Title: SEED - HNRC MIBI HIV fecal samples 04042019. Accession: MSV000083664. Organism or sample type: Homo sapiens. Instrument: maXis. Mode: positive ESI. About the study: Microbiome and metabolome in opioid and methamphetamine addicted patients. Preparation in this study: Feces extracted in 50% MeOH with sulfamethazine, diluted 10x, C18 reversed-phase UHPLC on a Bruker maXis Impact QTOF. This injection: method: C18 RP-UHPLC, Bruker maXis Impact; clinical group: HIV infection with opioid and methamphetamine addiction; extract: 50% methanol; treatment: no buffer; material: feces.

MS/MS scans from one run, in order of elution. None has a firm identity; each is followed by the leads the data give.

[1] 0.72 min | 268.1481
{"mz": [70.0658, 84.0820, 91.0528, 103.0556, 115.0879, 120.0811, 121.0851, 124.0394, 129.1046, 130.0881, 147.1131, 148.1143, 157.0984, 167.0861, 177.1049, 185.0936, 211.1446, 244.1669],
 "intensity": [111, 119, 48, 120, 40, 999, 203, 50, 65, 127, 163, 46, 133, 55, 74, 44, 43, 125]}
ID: Small ions: 120.0811 C8H10N+, 103.0556 C8H7+, 84.0820 C5H10N+, 70.0658 C4H8N+. Often a marker: 120.0811 (phenylalanine immonium); isomers are possible.

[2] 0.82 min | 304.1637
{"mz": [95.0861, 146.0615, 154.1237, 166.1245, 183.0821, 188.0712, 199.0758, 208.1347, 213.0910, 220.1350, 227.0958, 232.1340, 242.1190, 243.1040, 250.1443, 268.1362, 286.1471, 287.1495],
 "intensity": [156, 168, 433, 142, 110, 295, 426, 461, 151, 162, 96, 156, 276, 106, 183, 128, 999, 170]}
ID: Small ions: 154.1237 C9H16NO+, 95.0861 C7H11+.

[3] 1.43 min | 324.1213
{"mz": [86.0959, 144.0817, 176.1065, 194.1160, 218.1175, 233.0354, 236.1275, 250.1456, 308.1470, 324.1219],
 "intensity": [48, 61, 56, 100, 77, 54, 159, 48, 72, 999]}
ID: Tentative composition C17H19NNaO4+.

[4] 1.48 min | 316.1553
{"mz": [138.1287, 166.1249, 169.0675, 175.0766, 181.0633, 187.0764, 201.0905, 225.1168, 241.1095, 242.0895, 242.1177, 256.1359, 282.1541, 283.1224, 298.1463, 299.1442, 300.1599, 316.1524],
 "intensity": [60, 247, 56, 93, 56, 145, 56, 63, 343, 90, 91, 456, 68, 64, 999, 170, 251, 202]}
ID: [M+H]+ of C18H21NO4; best candidate, uncertain: oxycodone, COc1ccc2c3c1OC1C(=O)CCC4(O)C(C2)N(C)CCC314. Class: Phenanthrenes and derivatives.
Chance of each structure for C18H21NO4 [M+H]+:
oxycodone, COc1ccc2c3c1OC1C(=O)CCC4(O)C(C2)N(C)CCC314 0.51
COc1cc2c(c3c1O3)CC1N(C)CCC23CC(=O)CCC13O 0.15
COc1ccc2c3c1OCC1C(=O)CCC4(O)C(C2)NCCC314 0.04
CC1CC(=O)C2Oc3c(O)ccc4c3C23CCN(C)C(C4)C13O 0.04
other 0.26
Assigned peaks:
m/z 316.1524 C18H22NO4+ precursor
m/z 298.1463 C18H20NO3+ (H2O lost)
m/z 242.1177 C15H16NO2+ (C3H6O2 lost)
m/z 241.1095 C15H15NO2+•
m/z 187.0764 C12H11O2+
m/z 175.0766 C11H11O2+
m/z 138.1287 C9H16N+

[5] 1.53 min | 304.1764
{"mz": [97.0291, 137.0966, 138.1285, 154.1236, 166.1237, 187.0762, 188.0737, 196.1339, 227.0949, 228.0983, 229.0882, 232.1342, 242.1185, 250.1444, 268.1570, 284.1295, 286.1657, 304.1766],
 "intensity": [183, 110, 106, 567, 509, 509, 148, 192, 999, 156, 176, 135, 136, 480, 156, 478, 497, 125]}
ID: C14H26NO6+; most likely C14H25NO6 as [M+H]+. No structure assigned.
Chance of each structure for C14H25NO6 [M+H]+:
CC(C)CC1CC(=O)N(CC2(O)OCC(O)C(O)C2O)C1 0.26
CC(C)CC1CCN(CC2(O)OCC(O)C(O)C2O)C1=O 0.08
CCCCC1CCN(CC2(O)OCC(O)C(O)C2O)C1=O 0.06
CC(C)CC1CC(=O)N(CC2(O)OC(CO)C(O)C2O)C1 (in silico) 0.03
other 0.57
Assigned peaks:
m/z 304.1766 C14H26NO6+ precursor
m/z 286.1657 C14H24NO5+ (H2O lost)
m/z 268.1570 C14H22NO4+ (2 H2O lost)
m/z 250.1444 C14H20NO3+ (3 H2O lost)
m/z 232.1342 C14H18NO2+ (H8O4 lost)
m/z 196.1339 C11H18NO2+
m/z 187.0762 C12H11O2+
m/z 166.1237 C10H16NO+
m/z 154.1236 C9H16NO+
m/z 138.1285 C9H16N+
m/z 137.0966 C9H13O+
m/z 97.0291 C5H5O2+

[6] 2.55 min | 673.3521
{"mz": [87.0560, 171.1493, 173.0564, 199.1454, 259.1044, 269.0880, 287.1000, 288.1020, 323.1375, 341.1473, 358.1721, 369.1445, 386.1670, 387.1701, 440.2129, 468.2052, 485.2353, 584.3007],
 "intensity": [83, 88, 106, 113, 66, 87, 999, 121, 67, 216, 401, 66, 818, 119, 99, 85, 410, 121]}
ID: Tentative composition C28H49N8O11+.
Chance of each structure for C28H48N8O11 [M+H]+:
CC(NC(=O)C(NC(=O)C(NC(=O)C(NC(=O)C(CC(N)=O)NC(=O)CNC(=O)C(N)CC(=O)O)C(C)C)C(C)C)C(C)C)C(=O)O (in silico) 0.15
other 0.85
Assigned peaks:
m/z 199.1454 C10H19N2O2+
m/z 173.0564 C6H9N2O4+
m/z 171.1493 C9H19N2O+
m/z 87.0560 C3H7N2O+

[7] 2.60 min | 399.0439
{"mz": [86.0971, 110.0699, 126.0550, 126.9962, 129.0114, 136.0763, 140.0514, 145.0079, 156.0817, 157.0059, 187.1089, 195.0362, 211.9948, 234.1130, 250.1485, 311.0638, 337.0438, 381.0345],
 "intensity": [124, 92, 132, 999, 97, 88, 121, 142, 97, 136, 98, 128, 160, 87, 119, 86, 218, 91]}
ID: Tentative composition C14H15N4O6S2+.
Chance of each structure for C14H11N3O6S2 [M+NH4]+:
5'-Carboxy meloxicam, CN1C(C(=O)Nc2ncc(C(=O)O)s2)=C(O)c2ccccc2S1(=O)=O 0.23
other 0.77
Assigned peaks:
m/z 381.0345 C14H13N4O5S2+ (H2O lost)
m/z 337.0438 C13H13N4O3S2+ (CH2O3 lost)
m/z 311.0638 C12H15N4O2S2+ (C2O4 lost)
m/z 156.0817 C11H10N+
m/z 145.0079 C4H5N2O2S+
m/z 136.0763 C8H10NO+
m/z 129.0114 C4H5N2OS+
m/z 126.9962 C4H3N2OS+
m/z 126.0550 C6H8NO2+

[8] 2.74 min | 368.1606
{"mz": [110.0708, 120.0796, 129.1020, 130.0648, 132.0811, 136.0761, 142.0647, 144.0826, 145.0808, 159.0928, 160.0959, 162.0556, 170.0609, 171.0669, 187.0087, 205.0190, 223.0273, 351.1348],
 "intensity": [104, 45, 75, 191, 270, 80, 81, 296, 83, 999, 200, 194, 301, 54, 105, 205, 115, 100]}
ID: [M+H]+ of C20H21N3O4; a weak lead is Tryptophyltyrosine, NC(Cc1c[nH]c2ccccc12)C(=O)NC(Cc1ccc(O)cc1)C(=O)O or something close to it.
Chance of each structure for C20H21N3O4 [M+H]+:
Tryptophyltyrosine, NC(Cc1c[nH]c2ccccc12)C(=O)NC(Cc1ccc(O)cc1)C(=O)O 0.67
YW dipeptide, NC(Cc1ccc(O)cc1)C(=O)NC(Cc1c[nH]c2ccccc12)C(=O)O 0.04
other 0.29
Assigned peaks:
m/z 351.1348 C20H19N2O4+ (NH3 lost)
m/z 170.0609 C11H8NO+
m/z 162.0556 C9H8NO2+
m/z 159.0928 C10H11N2+
m/z 136.0761 C8H10NO+
m/z 132.0811 C9H10N+
m/z 130.0648 C9H8N+
m/z 129.1020 C6H13N2O+
m/z 110.0708 C5H8N3+

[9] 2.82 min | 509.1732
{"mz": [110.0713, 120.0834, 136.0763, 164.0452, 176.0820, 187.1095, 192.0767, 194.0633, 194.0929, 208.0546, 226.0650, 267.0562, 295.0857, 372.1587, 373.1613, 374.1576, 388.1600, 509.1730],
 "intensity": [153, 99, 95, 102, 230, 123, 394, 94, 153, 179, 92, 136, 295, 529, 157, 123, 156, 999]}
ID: Small ions: 110.0713 C5H8N3+. Often a marker: 110.0713 (histidine immonium); isomers are possible.

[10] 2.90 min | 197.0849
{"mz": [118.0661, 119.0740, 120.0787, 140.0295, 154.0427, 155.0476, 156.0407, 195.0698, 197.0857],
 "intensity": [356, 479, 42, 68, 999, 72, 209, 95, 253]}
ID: [M+H]+ of C10H13ClN2, probably 1-(3-Chlorophenyl)piperazine, Clc1cccc(N2CCNCC2)c1.
Chance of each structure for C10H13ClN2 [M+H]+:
1-(3-Chlorophenyl)piperazine, Clc1cccc(N2CCNCC2)c1 0.80
other 0.20
Assigned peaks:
m/z 197.0857 C10H14ClN2+ precursor
m/z 154.0427 C8H9ClN+ (C2H5N lost)
m/z 119.0740 C8H9N+•
m/z 118.0661 C8H8N+ (C2H6ClN lost)

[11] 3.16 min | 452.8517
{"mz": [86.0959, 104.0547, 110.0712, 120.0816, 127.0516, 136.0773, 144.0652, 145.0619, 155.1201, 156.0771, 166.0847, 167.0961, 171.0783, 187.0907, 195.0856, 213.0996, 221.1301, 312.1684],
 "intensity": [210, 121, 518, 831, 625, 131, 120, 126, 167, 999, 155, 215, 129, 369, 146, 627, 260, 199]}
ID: Small ions: 156.0771 C6H10N3O2+, 144.0652 C6H10NO3+, 120.0816 C8H10N+, 110.0712 C5H8N3+, 86.0959 C5H12N+. Often a marker: 120.0816 (phenylalanine immonium), 110.0712 (histidine immonium), 86.0959 (leucine or isoleucine immonium); isomers are possible.

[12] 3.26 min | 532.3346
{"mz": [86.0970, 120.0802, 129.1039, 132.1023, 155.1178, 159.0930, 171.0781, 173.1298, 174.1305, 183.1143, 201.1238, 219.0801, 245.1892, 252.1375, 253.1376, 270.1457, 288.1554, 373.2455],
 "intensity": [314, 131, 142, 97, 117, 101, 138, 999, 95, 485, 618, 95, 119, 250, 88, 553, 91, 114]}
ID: Small ions: 86.0970 C5H12N+. Often a marker: 86.0970 (leucine or isoleucine immonium); isomers are possible.

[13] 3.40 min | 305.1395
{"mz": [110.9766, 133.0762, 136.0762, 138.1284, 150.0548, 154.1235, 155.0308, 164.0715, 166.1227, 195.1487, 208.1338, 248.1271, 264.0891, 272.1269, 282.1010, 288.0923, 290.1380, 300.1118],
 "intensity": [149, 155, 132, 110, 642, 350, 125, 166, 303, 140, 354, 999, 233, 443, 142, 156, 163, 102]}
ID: Small ions: 154.1235 C9H16NO+, 138.1284 C9H16N+, 133.0762 C8H9N2+.

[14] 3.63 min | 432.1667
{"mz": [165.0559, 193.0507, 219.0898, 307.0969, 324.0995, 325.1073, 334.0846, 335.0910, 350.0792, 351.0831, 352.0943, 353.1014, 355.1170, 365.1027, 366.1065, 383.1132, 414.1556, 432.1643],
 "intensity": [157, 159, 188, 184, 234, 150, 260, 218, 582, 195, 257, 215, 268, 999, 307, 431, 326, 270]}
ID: [M+H]+ of C22H25NO8; best candidate, uncertain: Oxynarcotine, CNCCc1cc2c(c(OC)c1CC(=O)c1ccc(OC)c(OC)c1C(=O)O)OCO2.
Chance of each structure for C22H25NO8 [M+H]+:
Oxynarcotine, CNCCc1cc2c(c(OC)c1CC(=O)c1ccc(OC)c(OC)c1C(=O)O)OCO2 0.56
COc1ccc(C(O)C2c3c(cc4c(c3OC)OCO4)CCN2C)c(C(=O)O)c1OC 0.07
other 0.37
Assigned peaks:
m/z 432.1643 C22H26NO8+ precursor
m/z 414.1556 C22H24NO7+ (H2O lost)
m/z 383.1132 C21H19O7+ (CH7NO lost)
m/z 365.1027 C21H17O6+ (CH9NO2 lost)
m/z 353.1014 C20H17O6+ (C2H9NO2 lost)
m/z 352.0943 C20H16O6+•
m/z 350.0792 C20H14O6+•
m/z 335.0910 C20H15O5+ (C2H11NO3 lost)
m/z 334.0846 C20H14O5+•
m/z 325.1073 C19H17O5+
m/z 324.0995 C19H16O5+•
m/z 307.0969 C19H15O4+
m/z 219.0898 C12H13NO3+•
m/z 193.0507 C10H9O4+
m/z 165.0559 C9H9O3+

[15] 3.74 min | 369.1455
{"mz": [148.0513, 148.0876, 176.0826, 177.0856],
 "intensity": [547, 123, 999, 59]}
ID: The ion is C20H21N2O5+. A better scan would help confirm this.

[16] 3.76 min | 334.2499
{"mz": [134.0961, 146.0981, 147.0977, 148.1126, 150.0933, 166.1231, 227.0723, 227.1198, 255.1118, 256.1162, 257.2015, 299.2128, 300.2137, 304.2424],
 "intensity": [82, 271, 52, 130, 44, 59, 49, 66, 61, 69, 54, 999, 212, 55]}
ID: Neutral losses: H2O + NH3 to 299.2128. Small ions: 148.1126 C10H14N+, 134.0961 C9H12N+. Formula candidates: C19H32N3O2+, score 0.27.

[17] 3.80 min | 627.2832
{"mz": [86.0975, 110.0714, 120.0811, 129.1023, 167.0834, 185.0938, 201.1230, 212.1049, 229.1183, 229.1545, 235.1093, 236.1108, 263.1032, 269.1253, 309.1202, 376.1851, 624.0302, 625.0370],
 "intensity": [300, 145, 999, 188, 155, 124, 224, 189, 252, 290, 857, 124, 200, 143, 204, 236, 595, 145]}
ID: Small ions: 120.0811 C8H10N+, 110.0714 C5H8N3+, 86.0975 C5H12N+. Often a marker: 120.0811 (phenylalanine immonium), 86.0975 (leucine or isoleucine immonium); isomers are possible.

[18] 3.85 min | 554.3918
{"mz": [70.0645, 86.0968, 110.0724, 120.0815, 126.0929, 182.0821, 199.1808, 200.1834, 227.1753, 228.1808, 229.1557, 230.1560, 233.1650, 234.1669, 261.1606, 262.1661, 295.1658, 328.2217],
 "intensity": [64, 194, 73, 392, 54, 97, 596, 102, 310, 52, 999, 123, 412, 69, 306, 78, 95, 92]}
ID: C28H52N5O6+; most likely C28H51N5O6 as [M+H]+. No structure assigned. A better scan would help confirm this.
Assigned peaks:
m/z 328.2217 C11H30N5O6+
m/z 295.1658 C15H23N2O4+
m/z 261.1606 C15H21N2O2+
m/z 233.1650 C14H21N2O+
m/z 230.1560 C15H20NO+
m/z 229.1557 C11H21N2O3+
m/z 199.1808 C11H23N2O+
m/z 182.0821 C9H12NO3+
m/z 120.0815 C8H10N+
m/z 110.0724 C5H8N3+
m/z 86.0968 C5H12N+
m/z 70.0645 C4H8N+

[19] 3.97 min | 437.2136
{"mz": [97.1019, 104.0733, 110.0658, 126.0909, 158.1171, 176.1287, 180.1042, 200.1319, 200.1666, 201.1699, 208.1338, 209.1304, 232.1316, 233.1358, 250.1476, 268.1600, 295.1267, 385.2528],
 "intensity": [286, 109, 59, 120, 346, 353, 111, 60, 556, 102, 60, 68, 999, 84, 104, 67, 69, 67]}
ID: Tentative composition C18H33N2O10+.
Chance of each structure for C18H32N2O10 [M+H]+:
CCCC(C)(COC(=O)NC(C)C)COC(=O)NC1OC(C(=O)O)C(O)C(O)C1O 0.24
other 0.76
Assigned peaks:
m/z 209.1304 C11H17N2O2+
m/z 208.1338 C12H18NO2+
m/z 176.1287 C8H18NO3+
m/z 97.1019 C7H13+

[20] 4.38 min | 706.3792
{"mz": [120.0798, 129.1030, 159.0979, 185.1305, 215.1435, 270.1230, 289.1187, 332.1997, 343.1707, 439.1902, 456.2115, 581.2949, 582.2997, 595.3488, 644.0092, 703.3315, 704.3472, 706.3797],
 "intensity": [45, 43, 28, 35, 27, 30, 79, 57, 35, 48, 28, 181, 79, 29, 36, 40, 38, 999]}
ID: Small ions: 129.1030 C6H13N2O+.

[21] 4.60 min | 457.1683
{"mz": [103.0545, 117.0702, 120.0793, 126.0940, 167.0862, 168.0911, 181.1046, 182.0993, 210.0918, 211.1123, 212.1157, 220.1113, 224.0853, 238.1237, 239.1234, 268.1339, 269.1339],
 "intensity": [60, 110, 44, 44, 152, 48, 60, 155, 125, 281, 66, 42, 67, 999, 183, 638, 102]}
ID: Small ions: 117.0702 C9H9+, 103.0545 C8H7+.

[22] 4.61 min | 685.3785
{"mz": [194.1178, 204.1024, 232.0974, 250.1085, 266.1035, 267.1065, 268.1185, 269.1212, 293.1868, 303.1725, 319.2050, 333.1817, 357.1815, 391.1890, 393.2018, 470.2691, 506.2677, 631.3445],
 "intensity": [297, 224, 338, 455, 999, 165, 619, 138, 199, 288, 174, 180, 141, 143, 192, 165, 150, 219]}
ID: Unassigned.

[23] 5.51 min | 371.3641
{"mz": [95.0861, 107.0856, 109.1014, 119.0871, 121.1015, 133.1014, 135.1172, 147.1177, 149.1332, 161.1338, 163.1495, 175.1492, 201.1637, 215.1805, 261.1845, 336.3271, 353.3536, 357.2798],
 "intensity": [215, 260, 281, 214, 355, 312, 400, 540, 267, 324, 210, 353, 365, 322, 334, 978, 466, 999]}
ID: Neutral losses: H2O to 353.3536, H2O + NH3 to 336.3271. Small ions: 163.1495 C12H19+, 161.1338 C12H17+, 149.1332 C11H17+, 147.1177 C11H15+, 135.1172 C10H15+, 133.1014 C10H13+, 121.1015 C9H13+, 109.1014 C8H13+, 107.0856 C8H11+, 95.0861 C7H11+.

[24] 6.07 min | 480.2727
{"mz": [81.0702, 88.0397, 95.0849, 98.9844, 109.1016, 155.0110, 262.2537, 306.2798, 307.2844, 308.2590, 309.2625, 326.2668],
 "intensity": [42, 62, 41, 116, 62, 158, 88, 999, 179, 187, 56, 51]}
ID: Small ions: 109.1016 C8H13+, 88.0397 C3H6NO2+.

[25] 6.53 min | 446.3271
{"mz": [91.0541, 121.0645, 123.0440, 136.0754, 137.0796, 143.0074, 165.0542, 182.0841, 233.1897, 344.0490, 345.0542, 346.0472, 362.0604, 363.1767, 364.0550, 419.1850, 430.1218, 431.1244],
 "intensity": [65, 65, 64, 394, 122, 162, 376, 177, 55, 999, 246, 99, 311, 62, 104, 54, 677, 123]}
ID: Tentative composition C27H44NO4+. Much of the strong signal is not assigned to this ion.
